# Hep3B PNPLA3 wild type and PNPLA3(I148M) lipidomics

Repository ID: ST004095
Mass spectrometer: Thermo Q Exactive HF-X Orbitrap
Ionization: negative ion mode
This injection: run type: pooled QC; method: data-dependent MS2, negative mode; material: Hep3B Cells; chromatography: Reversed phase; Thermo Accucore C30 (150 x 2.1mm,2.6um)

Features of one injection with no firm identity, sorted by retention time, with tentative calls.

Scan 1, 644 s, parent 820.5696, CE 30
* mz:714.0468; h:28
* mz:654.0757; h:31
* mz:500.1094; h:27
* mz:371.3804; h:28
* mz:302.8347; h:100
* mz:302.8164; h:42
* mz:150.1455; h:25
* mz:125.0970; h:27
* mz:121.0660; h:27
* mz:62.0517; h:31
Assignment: No annotation.

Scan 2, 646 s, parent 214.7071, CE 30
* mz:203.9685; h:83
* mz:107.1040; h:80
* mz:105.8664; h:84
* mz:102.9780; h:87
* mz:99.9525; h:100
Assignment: Likely inorganic or metal-containing ion.

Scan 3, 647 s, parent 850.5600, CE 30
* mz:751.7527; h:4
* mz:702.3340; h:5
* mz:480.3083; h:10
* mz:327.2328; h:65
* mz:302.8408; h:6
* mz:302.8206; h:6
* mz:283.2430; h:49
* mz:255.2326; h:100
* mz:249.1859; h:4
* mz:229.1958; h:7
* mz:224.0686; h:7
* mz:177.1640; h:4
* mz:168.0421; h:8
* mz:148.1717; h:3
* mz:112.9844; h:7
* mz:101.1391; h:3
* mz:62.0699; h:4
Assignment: Probably PC 38:6, C46H80NO8P, as [M+HCOO]-.
Annotated peaks: 480.3083 = C23H47NO7P-; 327.2328 = C22H31O2-; 283.2430 = C21H31-; 255.2326 = C16H31O2-; 249.1859 = C16H25O2-; 229.1958 = C17H25-; 224.0686 = C7H15NO5P-; 168.0421 = C4H11NO4P-
